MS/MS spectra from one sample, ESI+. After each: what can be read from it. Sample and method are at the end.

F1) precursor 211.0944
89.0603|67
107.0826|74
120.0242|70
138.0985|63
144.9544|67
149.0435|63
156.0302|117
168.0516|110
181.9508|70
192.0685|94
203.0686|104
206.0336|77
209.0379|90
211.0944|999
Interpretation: Tentative composition C9H16NaO4+. A better scan would help confirm this. tR 0.6 min.

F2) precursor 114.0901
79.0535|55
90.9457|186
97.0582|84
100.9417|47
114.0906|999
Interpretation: Tentative composition C6H12NO+. tR 0.9 min.

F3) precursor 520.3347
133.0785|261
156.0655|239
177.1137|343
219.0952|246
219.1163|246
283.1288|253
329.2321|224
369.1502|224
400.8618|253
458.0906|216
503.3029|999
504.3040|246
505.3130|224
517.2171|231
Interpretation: Tentative composition C22H50NO12+. A better scan would help confirm this. tR 2.6 min.

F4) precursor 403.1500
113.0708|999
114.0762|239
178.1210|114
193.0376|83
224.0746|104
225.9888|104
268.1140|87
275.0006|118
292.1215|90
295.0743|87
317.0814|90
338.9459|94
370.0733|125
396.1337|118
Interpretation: By mass alone: 113.0708 C5H9N2O+. Formula: undetermined. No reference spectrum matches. tR 2.7 min.

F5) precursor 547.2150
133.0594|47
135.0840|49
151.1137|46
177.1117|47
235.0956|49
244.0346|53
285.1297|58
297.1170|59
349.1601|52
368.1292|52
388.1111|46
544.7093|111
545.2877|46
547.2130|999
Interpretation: Tentative composition C26H36NaO11+. tR 2.8 min.

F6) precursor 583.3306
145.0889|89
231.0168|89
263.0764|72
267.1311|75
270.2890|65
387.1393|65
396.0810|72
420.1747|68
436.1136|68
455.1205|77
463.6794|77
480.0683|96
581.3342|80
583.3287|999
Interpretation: Tentative composition C25H52NaO13+. This ion alone may not settle the call. tR 2.9 min.

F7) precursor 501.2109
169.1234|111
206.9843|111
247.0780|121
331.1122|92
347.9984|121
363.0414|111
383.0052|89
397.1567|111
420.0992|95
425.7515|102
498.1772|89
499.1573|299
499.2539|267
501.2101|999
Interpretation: Tentative composition C25H34NaO9+. This ion alone may not settle the call. tR 3.0 min.

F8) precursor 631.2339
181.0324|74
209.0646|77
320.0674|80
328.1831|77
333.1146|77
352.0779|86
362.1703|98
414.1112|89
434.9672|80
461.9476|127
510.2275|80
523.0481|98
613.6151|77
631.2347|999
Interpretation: Tentative composition C30H40NaO13+. This ion alone may not settle the call. tR 3.1 min.

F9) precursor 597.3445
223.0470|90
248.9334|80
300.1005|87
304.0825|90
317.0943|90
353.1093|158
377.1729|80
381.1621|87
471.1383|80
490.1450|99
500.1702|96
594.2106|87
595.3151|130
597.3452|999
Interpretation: Tentative composition C26H54NaO13+. This ion alone may not settle the call. tR 3.1 min.

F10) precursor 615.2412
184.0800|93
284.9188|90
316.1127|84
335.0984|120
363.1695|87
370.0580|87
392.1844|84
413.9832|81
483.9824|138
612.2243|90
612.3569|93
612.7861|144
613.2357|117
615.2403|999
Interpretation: Tentative composition C30H40NaO12+. tR 3.5 min.

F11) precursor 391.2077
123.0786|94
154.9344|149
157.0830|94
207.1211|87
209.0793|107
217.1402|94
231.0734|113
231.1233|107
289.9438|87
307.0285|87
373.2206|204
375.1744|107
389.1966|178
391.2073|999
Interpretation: Tentative composition C20H32NaO6+. A better scan would help confirm this. tR 3.7 min.

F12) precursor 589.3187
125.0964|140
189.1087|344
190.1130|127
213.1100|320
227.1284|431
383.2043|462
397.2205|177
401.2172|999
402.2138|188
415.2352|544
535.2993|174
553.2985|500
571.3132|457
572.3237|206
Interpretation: Tentative composition C29H49O12+. A better scan would help confirm this. tR 4.9 min.

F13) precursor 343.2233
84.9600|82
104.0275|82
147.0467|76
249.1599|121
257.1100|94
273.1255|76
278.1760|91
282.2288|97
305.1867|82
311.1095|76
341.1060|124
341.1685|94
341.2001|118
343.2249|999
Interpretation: Tentative composition C20H32NaO3+. This ion alone may not settle the call. tR 5.4 min.

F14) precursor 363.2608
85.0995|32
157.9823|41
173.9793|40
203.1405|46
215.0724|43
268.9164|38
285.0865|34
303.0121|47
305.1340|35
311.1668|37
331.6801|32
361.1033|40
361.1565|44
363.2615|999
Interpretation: The ion is C19H36N2NaO3+. This ion alone may not settle the call. tR 6.0 min.

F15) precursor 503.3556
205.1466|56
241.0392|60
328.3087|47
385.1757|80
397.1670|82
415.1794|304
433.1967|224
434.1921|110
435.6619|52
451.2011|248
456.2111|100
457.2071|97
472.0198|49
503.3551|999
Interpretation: The ion is C25H52NaO8+. This ion alone may not settle the call. tR 6.1 min.
